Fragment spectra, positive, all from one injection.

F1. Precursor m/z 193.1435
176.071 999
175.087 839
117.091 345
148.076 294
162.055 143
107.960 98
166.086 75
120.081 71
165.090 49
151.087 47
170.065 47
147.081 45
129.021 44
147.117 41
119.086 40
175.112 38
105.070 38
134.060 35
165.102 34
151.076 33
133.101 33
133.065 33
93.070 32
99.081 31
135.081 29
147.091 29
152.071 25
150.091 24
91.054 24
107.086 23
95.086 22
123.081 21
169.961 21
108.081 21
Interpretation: Composition C9H21O4+; not identified further. A better scan would help confirm this. Much of the strong signal is not assigned to this ion. Elutes at 3.5 min.

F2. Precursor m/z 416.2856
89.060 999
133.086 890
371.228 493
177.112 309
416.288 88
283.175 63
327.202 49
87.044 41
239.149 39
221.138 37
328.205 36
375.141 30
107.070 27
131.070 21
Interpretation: Ion C18H42NO9+, likely [M+NH4]+ of C18H38O9; structure open. Likely class: Organooxygen compounds. Elutes at 3.6 min.
Fragment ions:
87.044 = C4H7O2+
89.060 = C4H9O2+
133.086 = C6H13O3+
177.112 = C8H17O4+
283.175 = C12H27O7+
327.202 = C14H31O8+ loss of C4H11NO
371.228 = C16H35O9+ loss of C2H7N
416.288 = C18H42NO9+ (precursor)
Structure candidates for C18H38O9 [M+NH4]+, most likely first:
3,6,9,12,15,18,21,24-octaoxahexacosan-1-ol, CCOCCOCCOCCOCCOCCOCCOCCOCCO, p=0.41
none of these, p=0.59

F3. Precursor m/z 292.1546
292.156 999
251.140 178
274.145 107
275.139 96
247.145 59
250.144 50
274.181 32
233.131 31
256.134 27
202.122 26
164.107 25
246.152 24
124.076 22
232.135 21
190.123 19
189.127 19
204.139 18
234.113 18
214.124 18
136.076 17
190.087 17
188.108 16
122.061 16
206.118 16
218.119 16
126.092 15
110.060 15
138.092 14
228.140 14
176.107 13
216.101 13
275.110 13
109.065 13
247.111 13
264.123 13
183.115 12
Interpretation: Ion C16H22NO4+, likely [M+H]+ of C16H21NO4; structure open. Elutes at 3.7 min.

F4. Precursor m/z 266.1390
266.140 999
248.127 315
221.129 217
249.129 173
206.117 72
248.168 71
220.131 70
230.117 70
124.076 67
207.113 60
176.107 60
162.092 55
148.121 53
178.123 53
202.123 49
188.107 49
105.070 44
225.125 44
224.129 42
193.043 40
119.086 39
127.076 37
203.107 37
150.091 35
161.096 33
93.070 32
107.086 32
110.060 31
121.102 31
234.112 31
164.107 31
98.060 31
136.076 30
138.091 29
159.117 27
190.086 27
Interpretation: Composition C14H20NO4+; not identified further. Elutes at 3.5 min.

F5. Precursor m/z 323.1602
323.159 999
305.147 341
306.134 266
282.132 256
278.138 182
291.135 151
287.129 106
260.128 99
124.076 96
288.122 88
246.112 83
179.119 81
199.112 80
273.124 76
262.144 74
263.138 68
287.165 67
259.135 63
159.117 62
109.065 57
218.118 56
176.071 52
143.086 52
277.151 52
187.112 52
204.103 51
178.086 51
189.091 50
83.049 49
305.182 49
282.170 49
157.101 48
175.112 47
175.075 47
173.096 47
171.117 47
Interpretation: Tentative composition C16H23N2O5+. Elutes at 3.6 min.
Fragment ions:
83.049 = C5H7O+
109.065 = C7H9O+
124.076 = C7H10NO+
143.086 = C11H11+
157.101 = C12H13+
159.117 = C12H15+
171.117 = C13H15+
173.096 = C12H13O+
175.075 = C11H11O2+
175.112 = C12H15O+
176.071 = C10H10NO2+
178.086 = C10H12NO2+
187.112 = C13H15O+
189.091 = C12H13O2+
199.112 = C14H15O+
204.103 = C12H14NO2+
218.118 = C13H16NO2+
260.128 = C15H18NO3+ loss of CH5NO2
262.144 = C15H20NO3+ loss of CH3NO2
263.138 = C14H19N2O3+ loss of C2H4O2
273.124 = C15H17N2O3+ loss of CH6O2
278.138 = C15H20NO4+ loss of CH3NO
288.122 = C16H18NO4+ loss of H2O + NH3
291.135 = C15H19N2O4+ loss of CH4O
306.134 = C16H20NO5+ loss of NH3
323.159 = C16H23N2O5+ (precursor)

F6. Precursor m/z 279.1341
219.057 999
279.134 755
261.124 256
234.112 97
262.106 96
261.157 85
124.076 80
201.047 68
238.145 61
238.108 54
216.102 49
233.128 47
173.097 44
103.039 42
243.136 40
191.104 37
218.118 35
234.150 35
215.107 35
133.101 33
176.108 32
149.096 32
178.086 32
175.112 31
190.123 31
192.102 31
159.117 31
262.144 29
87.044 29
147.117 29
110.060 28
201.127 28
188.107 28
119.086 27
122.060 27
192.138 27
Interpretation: Tentative composition C14H19N2O4+. A better scan would help confirm this. Elutes at 3.6 min.

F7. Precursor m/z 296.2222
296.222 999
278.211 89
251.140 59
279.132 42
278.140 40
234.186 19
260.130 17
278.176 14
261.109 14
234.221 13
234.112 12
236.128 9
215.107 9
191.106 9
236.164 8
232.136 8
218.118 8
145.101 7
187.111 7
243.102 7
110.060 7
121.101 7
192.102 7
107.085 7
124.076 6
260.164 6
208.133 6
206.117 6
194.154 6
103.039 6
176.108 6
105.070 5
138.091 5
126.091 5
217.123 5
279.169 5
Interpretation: Tentative composition C17H30NO3+. Elutes at 3.8 min.

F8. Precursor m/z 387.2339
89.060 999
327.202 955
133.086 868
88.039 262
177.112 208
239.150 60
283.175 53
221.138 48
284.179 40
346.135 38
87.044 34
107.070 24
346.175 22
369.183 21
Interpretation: Ion C15H35N2O9+, likely [M+NH4]+ of C15H31NO9; structure open. Elutes at 3.5 min.
Fragment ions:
88.039 = C3H6NO2+
89.060 = C4H9O2+
133.086 = C6H13O3+
177.112 = C8H17O4+
221.138 = C10H21O5+
239.150 = C10H23O6+
283.175 = C12H27O7+
327.202 = C14H31O8+ loss of CH4N2O
Structure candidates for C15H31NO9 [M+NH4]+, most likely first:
NC(=O)OCCOCCOCCOCCOCCOCCOCCO (in silico), p=0.20
none of these, p=0.80

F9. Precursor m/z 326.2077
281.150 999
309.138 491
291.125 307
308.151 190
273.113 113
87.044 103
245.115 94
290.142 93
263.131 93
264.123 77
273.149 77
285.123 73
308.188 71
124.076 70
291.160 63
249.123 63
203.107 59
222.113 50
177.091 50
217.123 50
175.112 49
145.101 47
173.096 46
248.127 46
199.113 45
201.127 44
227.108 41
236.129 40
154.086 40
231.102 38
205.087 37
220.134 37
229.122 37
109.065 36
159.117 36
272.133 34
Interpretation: Mass differences fit C2H7N to 281.150. Fragments with one fitting formula: 124.076 C7H10NO+, 87.044 C4H7O2+. Elutes at 3.7 min.

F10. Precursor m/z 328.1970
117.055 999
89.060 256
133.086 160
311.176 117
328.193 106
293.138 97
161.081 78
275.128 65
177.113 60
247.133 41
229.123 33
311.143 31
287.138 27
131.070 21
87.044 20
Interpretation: [M+NH4]+ of C13H26O8; a weak lead is COC(=O)COCCOCCOCCOCCOCCO or something close to it. Elutes at 3.8 min.
Fragment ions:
89.060 = C4H9O2+
117.055 = C5H9O3+
133.086 = C6H13O3+
161.081 = C7H13O4+
177.113 = C8H17O4+
328.193 = C13H30NO8+ (precursor)
Structure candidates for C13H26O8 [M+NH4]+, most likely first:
COC(=O)COCCOCCOCCOCCOCCO, p=0.24
none of these, p=0.76

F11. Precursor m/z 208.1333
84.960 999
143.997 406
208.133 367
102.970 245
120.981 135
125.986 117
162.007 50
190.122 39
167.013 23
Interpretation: Tentative composition C12H18NO2+. May be an in-source fragment. Much of the strong signal is not assigned to this ion. Elutes at 3.5 min.

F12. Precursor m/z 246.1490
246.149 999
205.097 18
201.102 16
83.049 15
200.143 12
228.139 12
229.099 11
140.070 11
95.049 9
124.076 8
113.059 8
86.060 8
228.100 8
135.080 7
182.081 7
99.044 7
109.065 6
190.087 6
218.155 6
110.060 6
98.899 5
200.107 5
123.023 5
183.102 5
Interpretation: Tentative composition C15H20NO2+. Elutes at 3.4 min.
Fragment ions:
83.049 = C5H7O+
86.060 = C4H8NO+
95.049 = C6H7O+
99.044 = C5H7O2+
109.065 = C7H9O+
110.060 = C6H8NO+
113.059 = C6H9O2+
124.076 = C7H10NO+
135.080 = C9H11O+
140.070 = C7H10NO2+
190.087 = C11H12NO2+ loss of C4H8
200.107 = C13H14NO+ loss of C2H6O
200.143 = C14H18N+ loss of CH2O2
218.155 = C14H20NO+ loss of CO
228.139 = C15H18NO+ loss of H2O
246.149 = C15H20NO2+ (precursor)
Structure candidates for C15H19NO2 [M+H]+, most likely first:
Cc1ccc(C23CCC(=O)N2CCCO3)c(C)c1, p=0.09
Cc1c(C)c2c(c3c1C(C)CC3C)NC(=O)C2O, p=0.08
none of these, p=0.83

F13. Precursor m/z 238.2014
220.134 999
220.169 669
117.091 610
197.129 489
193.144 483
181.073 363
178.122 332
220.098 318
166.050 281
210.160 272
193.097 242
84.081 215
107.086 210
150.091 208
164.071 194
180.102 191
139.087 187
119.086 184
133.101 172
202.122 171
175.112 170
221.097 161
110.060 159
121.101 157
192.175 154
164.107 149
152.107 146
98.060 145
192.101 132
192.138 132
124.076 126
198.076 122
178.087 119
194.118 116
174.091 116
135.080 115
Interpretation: Tentative composition C11H28NO4+. A better scan would help confirm this. Elutes at 3.5 min.

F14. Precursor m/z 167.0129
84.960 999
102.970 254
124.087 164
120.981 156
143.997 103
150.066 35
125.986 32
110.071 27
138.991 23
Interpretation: Likely calcium adduct ion: CaC5H7N2O2+. Elutes at 3.7 min.

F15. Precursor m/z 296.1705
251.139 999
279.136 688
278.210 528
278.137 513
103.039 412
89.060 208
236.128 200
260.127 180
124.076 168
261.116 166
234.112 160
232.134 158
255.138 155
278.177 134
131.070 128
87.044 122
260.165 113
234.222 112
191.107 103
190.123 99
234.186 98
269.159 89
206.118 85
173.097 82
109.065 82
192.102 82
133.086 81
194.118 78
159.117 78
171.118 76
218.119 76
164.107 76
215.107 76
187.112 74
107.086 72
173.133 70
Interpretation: Tentative composition C12H26NO7+. A better scan would help confirm this. Elutes at 3.7 min.

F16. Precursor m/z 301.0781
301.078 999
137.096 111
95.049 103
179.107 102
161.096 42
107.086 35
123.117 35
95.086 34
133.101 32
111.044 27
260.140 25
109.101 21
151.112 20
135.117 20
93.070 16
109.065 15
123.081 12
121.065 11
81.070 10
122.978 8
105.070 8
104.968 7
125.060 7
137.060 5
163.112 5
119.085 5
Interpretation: Fragments with one fitting formula: 137.096 C9H13O+, 125.060 C7H9O2+, 123.081 C8H11O+, 121.065 C8H9O+, 111.044 C6H7O2+, 109.065 C7H9O+, 107.086 C8H11+, 105.070 C8H9+, 95.086 C7H11+, 95.049 C6H7O+, 93.070 C7H9+, 81.070 C6H9+. Elutes at 3.6 min.

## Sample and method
Source given for the study: environmental samples
Mass spectrometer: Q Exactive
Extract: solid phase extraction (PPL), methanol
Method: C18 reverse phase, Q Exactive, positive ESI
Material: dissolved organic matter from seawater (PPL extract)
Dataset: Lab ETNP 2017 and 2018
Keywords: DOM, marine metabolomes
MassIVE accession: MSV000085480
